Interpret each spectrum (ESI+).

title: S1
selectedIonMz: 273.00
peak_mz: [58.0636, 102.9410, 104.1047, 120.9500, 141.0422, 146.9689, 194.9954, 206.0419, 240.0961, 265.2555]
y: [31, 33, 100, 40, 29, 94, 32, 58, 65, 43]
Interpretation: Likely inorganic or metal-containing ion. This scan alone may not settle the call. Elutes at 14.5 min.

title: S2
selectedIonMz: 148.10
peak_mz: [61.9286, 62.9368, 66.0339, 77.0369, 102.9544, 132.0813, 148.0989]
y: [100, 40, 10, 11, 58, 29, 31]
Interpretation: Likely inorganic or metal-containing ion. Elutes at 14.6 min.

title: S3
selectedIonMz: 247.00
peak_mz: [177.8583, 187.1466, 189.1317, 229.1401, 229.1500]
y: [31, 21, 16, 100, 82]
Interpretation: Likely inorganic or metal-containing ion. This scan alone may not settle the call. Elutes at 14.5 min.

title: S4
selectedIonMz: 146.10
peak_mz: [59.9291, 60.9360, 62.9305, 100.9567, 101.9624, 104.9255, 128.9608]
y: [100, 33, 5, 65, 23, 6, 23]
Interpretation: Likely inorganic or metal-containing ion. Elutes at 14.7 min.

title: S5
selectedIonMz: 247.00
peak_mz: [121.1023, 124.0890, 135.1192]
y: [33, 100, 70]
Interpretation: Likely inorganic or metal-containing ion. This scan alone may not settle the call. Elutes at 14.6 min.

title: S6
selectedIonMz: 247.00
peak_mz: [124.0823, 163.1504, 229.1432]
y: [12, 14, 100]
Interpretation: Likely inorganic or metal-containing ion. This scan alone may not settle the call. Elutes at 14.6 min.

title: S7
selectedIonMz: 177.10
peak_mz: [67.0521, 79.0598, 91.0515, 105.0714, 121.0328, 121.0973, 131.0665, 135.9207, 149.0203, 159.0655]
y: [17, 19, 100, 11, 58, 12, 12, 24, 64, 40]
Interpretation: Small ions: 121.0973 C4H13N2O2+. Formula: undetermined. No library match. Elutes at 14.6 min.

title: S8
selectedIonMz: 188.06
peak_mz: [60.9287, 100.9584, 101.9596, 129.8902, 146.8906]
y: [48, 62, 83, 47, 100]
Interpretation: Likely inorganic or metal-containing ion. This scan alone may not settle the call. Elutes at 14.6 min.

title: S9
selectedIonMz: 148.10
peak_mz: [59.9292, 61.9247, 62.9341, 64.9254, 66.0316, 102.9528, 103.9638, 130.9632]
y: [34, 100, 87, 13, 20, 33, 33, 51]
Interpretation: Likely inorganic or metal-containing ion. Elutes at 14.5 min.

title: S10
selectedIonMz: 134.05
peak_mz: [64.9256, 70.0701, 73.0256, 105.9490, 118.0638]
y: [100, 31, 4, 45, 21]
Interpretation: Likely inorganic or metal-containing ion. This scan alone may not settle the call. Elutes at 14.6 min.

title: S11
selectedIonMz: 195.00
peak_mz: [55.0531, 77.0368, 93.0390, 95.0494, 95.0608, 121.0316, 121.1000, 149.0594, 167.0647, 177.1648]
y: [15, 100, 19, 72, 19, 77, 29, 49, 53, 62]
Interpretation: Formula: undetermined. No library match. Elutes at 14.6 min.

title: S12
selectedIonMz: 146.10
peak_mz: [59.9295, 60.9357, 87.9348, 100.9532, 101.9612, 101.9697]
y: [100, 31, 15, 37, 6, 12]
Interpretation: Likely inorganic or metal-containing ion. Elutes at 14.6 min.

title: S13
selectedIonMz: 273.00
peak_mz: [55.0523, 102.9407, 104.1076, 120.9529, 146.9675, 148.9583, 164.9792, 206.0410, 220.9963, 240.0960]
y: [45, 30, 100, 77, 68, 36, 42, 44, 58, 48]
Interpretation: Likely inorganic or metal-containing ion. This scan alone may not settle the call. Elutes at 14.6 min.

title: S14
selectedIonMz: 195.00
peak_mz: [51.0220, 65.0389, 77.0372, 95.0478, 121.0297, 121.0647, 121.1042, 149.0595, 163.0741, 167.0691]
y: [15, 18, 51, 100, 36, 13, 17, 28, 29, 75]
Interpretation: Formula: undetermined. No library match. Elutes at 14.6 min.

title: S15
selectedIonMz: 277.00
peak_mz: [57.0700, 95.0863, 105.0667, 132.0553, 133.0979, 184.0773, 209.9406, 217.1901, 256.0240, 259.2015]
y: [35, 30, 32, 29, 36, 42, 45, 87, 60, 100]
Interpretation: Small ions: 57.0700 C4H9+. Formula: undetermined. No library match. Elutes at 14.5 min.

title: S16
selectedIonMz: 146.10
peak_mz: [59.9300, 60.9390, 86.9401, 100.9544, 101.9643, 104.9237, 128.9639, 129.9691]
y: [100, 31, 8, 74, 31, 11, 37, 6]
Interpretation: Likely inorganic or metal-containing ion. Elutes at 14.6 min.

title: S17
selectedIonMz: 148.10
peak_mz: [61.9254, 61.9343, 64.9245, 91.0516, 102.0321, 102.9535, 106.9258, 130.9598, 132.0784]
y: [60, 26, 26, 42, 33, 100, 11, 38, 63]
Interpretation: Likely inorganic or metal-containing ion. This scan alone may not settle the call. Elutes at 14.6 min.

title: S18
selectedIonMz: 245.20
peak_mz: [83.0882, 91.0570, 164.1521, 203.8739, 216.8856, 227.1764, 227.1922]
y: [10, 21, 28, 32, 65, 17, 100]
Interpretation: Likely inorganic or metal-containing ion. This scan alone may not settle the call. Elutes at 14.5 min.

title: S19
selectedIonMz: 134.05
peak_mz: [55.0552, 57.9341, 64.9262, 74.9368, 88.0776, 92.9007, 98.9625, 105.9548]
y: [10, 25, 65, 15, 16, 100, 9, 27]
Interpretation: Likely inorganic or metal-containing ion. Elutes at 14.5 min.

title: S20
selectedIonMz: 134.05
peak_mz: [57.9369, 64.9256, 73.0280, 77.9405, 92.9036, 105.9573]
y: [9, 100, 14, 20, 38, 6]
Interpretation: Likely inorganic or metal-containing ion. Elutes at 14.6 min.

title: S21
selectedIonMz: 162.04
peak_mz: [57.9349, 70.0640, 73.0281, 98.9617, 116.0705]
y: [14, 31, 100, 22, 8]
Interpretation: Small ions: 73.0281 C3H5O2+. Formula: undetermined. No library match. Elutes at 14.6 min.

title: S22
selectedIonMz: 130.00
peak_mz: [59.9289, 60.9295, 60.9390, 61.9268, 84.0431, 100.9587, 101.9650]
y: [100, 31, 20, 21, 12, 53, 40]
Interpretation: Likely inorganic or metal-containing ion. Elutes at 14.6 min.

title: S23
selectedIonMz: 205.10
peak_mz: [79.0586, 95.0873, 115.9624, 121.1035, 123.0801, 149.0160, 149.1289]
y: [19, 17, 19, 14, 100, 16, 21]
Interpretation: Formula: undetermined. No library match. Elutes at 14.6 min.

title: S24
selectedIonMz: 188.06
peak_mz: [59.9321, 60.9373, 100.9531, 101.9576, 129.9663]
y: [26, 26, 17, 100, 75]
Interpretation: Likely inorganic or metal-containing ion. This scan alone may not settle the call. Elutes at 14.6 min.

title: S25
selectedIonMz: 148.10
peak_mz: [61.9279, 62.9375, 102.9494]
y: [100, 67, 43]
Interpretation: Likely inorganic or metal-containing ion. Elutes at 14.6 min.

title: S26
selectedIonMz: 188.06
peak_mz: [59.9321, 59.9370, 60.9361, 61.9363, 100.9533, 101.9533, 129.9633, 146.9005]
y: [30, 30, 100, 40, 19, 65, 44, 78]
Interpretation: Likely inorganic or metal-containing ion. Elutes at 14.5 min.

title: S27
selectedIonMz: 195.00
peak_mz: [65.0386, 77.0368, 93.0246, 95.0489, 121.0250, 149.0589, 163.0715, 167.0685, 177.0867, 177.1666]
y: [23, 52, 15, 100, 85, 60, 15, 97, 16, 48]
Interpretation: Formula: undetermined. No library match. Elutes at 14.5 min.

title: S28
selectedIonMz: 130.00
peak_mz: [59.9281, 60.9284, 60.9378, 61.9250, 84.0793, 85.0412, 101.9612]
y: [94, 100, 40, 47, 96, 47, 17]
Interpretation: Likely inorganic or metal-containing ion. This scan alone may not settle the call. Elutes at 14.6 min.

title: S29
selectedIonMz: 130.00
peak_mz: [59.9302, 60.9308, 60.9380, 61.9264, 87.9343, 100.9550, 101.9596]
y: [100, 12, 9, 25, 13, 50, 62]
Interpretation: Likely inorganic or metal-containing ion. Elutes at 14.5 min.

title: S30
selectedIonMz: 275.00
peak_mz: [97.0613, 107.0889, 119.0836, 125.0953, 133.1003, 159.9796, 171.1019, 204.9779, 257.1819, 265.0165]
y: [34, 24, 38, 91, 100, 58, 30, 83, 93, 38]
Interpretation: Likely inorganic or metal-containing ion. This scan alone may not settle the call. Elutes at 14.5 min.

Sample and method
Organism: Mus musculus
MS platform: ABI Sciex 5600 TripleTOF
Genotype: wild type
Material: serum
Treatment: none (chow diet)
This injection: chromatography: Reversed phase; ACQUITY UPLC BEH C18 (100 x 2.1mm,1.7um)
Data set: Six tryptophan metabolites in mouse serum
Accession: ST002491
